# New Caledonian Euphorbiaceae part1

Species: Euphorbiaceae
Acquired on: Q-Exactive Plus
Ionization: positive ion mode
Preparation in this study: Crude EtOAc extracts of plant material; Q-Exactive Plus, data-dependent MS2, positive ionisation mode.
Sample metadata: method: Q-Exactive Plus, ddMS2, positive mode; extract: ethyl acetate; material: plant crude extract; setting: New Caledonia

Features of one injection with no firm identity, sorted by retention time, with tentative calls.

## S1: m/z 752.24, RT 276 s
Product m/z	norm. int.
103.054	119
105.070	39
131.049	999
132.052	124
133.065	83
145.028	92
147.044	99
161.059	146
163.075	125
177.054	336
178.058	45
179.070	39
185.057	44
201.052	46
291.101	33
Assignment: Ion C40H40NaO13+, likely [M+Na]+ of C40H40O13; structure open. The selected precursor is its M+1 isotope peak. Estimated probability 0.83.

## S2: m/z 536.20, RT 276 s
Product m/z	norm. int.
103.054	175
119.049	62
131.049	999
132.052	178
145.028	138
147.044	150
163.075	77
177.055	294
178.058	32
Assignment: Best ion formula, uncertain: C30H31O9+. The selected precursor is its M+1 isotope peak. Estimated probability 0.80.

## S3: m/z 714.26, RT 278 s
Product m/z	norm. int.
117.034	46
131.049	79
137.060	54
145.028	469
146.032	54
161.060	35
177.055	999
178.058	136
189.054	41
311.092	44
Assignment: Best ion formula, uncertain: C40H41O12+. The selected precursor is its M+1 isotope peak. Estimated probability 0.79.

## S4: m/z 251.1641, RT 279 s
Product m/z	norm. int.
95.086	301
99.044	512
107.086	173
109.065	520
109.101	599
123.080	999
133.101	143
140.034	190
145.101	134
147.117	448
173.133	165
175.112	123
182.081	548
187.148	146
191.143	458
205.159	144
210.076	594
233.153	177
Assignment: Low-mass fragments fit 173.133 C13H17+, 147.117 C11H15+, 145.101 C11H13+, 123.080 C8H11O+, 109.101 C8H13+, 109.065 C7H9O+, 107.086 C8H11+, 99.044 C5H7O2+, 95.086 C7H11+. No formula scored well. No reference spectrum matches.

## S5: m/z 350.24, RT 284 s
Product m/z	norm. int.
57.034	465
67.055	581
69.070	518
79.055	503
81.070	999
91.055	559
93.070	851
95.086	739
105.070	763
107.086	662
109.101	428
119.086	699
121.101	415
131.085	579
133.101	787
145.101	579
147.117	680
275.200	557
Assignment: Low-mass fragments fit 147.117 C11H15+, 145.101 C11H13+, 131.085 C10H11+, 119.086 C9H11+, 109.101 C8H13+, 107.086 C8H11+, 105.070 C8H9+, 95.086 C7H11+, 93.070 C7H9+, 91.055 C7H7+, 81.070 C6H9+, 79.055 C6H7+, 69.070 C5H9+, 67.055 C5H7+. No formula scored well. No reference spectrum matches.

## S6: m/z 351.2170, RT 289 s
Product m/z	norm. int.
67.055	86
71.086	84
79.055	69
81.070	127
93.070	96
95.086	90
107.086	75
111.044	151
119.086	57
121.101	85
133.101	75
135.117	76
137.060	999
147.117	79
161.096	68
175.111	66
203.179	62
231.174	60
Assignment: Low-mass fragments fit 161.096 C11H13O+, 147.117 C11H15+, 119.086 C9H11+, 111.044 C6H7O2+, 107.086 C8H11+, 95.086 C7H11+, 93.070 C7H9+, 81.070 C6H9+, 79.055 C6H7+, 71.086 C5H11+. No formula scored well. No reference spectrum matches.

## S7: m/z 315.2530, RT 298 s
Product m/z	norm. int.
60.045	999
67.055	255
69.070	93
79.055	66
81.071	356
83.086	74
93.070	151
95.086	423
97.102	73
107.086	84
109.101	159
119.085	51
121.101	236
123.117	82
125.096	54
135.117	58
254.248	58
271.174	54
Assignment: Low-mass fragments fit 125.096 C8H13O+, 123.117 C9H15+, 109.101 C8H13+, 107.086 C8H11+, 97.102 C7H13+, 95.086 C7H11+, 93.070 C7H9+, 83.086 C6H11+, 81.071 C6H9+, 79.055 C6H7+, 69.070 C5H9+, 67.055 C5H7+. No formula scored well. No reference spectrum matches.

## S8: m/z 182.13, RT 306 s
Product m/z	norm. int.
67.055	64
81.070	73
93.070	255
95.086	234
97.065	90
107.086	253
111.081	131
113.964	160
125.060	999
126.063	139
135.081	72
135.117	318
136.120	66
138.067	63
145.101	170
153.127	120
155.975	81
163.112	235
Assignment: Low-mass fragments fit 153.127 C10H17O+, 135.081 C9H11O+, 125.060 C7H9O2+, 111.081 C7H11O+, 107.086 C8H11+, 97.065 C6H9O+, 95.086 C7H11+, 93.070 C7H9+, 81.070 C6H9+, 67.055 C5H7+. No formula scored well. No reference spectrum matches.

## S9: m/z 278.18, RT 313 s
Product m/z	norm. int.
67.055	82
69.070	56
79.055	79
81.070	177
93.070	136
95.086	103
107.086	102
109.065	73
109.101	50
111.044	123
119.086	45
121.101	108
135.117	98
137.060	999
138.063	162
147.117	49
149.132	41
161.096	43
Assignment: Low-mass fragments fit 69.070 C5H9+, 67.055 C5H7+. No formula scored well. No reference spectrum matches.

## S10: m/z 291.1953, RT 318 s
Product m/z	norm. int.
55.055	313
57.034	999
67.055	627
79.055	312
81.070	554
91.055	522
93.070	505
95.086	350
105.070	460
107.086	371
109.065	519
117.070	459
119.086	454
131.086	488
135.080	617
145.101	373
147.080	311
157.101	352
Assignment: Low-mass fragments fit 157.101 C12H13+, 147.080 C10H11O+, 145.101 C11H13+, 135.080 C9H11O+, 131.086 C10H11+, 119.086 C9H11+, 117.070 C9H9+, 109.065 C7H9O+, 107.086 C8H11+, 105.070 C8H9+, 95.086 C7H11+, 93.070 C7H9+, 91.055 C7H7+, 81.070 C6H9+, 79.055 C6H7+, 67.055 C5H7+. No formula scored well. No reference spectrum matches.

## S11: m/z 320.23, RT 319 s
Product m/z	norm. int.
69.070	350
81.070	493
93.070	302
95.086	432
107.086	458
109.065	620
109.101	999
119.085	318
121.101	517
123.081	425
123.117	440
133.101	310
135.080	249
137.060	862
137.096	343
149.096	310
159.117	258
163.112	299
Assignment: Composition C20H31O3+; not identified further. The selected precursor is its M+1 isotope peak. Estimated probability 0.91.

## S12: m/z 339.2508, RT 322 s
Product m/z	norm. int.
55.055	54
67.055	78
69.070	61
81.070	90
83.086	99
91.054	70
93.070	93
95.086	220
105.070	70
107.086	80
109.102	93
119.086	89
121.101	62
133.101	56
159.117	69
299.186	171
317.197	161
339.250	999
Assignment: Low-mass fragments fit 119.086 C9H11+, 109.102 C8H13+, 107.086 C8H11+, 105.070 C8H9+, 95.086 C7H11+, 93.070 C7H9+, 91.054 C7H7+, 83.086 C6H11+, 81.070 C6H9+, 69.070 C5H9+, 67.055 C5H7+. No formula scored well. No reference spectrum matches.

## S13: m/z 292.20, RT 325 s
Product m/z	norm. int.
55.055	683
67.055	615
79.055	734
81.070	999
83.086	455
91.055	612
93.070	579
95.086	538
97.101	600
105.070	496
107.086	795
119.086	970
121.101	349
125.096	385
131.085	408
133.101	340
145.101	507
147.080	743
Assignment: Best ion formula, uncertain: C18H27O3+. The selected precursor is its M+1 isotope peak. Estimated probability 0.63.

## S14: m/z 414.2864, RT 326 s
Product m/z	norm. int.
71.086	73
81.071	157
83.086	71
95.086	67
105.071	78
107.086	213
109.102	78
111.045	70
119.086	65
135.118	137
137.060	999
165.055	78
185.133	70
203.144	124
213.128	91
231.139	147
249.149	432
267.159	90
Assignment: Low-mass fragments fit 137.060 C8H9O2+, 111.045 C6H7O2+, 109.102 C8H13+, 107.086 C8H11+. No formula scored well. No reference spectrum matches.

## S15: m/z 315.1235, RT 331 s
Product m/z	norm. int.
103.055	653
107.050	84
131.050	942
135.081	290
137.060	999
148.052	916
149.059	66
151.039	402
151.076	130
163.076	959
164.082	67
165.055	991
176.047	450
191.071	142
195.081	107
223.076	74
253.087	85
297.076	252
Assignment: Low-mass fragments fit 151.076 C9H11O2+, 137.060 C8H9O2+, 135.081 C9H11O+, 107.050 C7H7O+, 103.055 C8H7+. No formula scored well. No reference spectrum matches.

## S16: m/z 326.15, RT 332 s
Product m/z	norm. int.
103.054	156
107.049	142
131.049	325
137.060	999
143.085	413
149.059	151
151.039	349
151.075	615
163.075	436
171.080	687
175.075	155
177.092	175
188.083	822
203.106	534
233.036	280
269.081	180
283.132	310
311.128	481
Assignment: Low-mass fragments fit 151.039 C8H7O3+, 143.085 C11H11+, 131.049 C9H7O+, 107.049 C7H7O+, 103.054 C8H7+. No formula scored well. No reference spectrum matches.

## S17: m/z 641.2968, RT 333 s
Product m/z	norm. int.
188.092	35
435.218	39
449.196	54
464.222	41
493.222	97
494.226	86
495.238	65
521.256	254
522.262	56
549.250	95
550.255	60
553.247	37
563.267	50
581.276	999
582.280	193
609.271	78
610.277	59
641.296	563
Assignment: No formula scored well. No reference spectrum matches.

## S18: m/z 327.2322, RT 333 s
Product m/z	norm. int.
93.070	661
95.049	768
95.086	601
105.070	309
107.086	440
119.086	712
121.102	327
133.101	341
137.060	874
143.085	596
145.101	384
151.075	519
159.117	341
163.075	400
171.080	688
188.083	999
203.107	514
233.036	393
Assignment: Low-mass fragments fit 159.117 C12H15+, 145.101 C11H13+, 143.085 C11H11+, 119.086 C9H11+, 107.086 C8H11+, 105.070 C8H9+, 95.086 C7H11+, 95.049 C6H7O+, 93.070 C7H9+. No formula scored well. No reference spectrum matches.

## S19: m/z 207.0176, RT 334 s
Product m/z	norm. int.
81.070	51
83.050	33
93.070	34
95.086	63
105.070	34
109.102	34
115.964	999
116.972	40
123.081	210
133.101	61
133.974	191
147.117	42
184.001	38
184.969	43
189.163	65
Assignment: Reads as inorganic or metal-containing ion. This scan alone may not settle the call. Estimated probability 0.78.

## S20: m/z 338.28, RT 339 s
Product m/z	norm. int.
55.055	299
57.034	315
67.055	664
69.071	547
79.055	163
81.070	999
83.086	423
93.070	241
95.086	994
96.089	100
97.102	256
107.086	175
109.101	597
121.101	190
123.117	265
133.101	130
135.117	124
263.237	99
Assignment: Low-mass fragments fit 123.117 C9H15+, 109.101 C8H13+, 107.086 C8H11+, 97.102 C7H13+, 95.086 C7H11+, 93.070 C7H9+, 83.086 C6H11+, 81.070 C6H9+, 79.055 C6H7+, 69.071 C5H9+. No formula scored well. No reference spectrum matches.

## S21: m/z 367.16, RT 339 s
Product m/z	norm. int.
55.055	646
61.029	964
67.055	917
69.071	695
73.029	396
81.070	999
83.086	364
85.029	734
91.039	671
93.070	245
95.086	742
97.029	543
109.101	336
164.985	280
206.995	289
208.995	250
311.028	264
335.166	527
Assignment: Low-mass fragments fit 109.101 C8H13+, 97.029 C5H5O2+, 95.086 C7H11+, 93.070 C7H9+, 91.039 C3H7O3+, 85.029 C4H5O2+, 83.086 C6H11+, 81.070 C6H9+, 73.029 C3H5O2+, 67.055 C5H7+. No formula scored well. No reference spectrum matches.

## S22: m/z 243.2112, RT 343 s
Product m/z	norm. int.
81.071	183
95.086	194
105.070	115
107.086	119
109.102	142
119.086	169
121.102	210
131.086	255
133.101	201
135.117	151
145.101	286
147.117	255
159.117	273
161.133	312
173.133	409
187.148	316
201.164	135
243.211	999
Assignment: Low-mass fragments fit 173.133 C13H17+, 161.133 C12H17+, 159.117 C12H15+, 147.117 C11H15+, 145.101 C11H13+, 131.086 C10H11+, 119.086 C9H11+, 109.102 C8H13+, 107.086 C8H11+, 105.070 C8H9+, 95.086 C7H11+, 81.071 C6H9+. No formula scored well. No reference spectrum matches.

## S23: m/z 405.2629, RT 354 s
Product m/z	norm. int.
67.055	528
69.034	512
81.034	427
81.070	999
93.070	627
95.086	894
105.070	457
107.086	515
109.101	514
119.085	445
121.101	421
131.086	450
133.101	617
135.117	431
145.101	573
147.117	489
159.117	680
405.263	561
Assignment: Low-mass fragments fit 159.117 C12H15+, 147.117 C11H15+, 145.101 C11H13+, 131.086 C10H11+, 119.085 C9H11+, 109.101 C8H13+, 107.086 C8H11+, 105.070 C8H9+, 95.086 C7H11+, 93.070 C7H9+, 81.070 C6H9+, 81.034 C5H5O+, 69.034 C4H5O+, 67.055 C5H7+. No formula scored well. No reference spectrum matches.

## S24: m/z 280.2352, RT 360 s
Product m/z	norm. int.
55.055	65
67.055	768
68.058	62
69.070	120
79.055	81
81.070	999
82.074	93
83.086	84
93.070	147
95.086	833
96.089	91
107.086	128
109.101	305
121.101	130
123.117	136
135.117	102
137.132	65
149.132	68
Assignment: Composition C18H31O2+; not identified further. Class: Fatty Acyls. The selected precursor is its M+1 isotope peak. Estimated probability 0.98.

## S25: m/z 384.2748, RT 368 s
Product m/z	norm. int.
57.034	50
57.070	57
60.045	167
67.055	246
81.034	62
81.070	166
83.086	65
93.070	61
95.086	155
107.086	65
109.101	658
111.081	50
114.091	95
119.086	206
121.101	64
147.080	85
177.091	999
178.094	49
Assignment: Low-mass fragments fit 147.080 C10H11O+, 119.086 C9H11+, 114.091 C6H12NO+, 109.101 C8H13+, 107.086 C8H11+, 95.086 C7H11+, 93.070 C7H9+, 83.086 C6H11+, 81.070 C6H9+, 67.055 C5H7+, 57.070 C4H9+. No formula scored well. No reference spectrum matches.
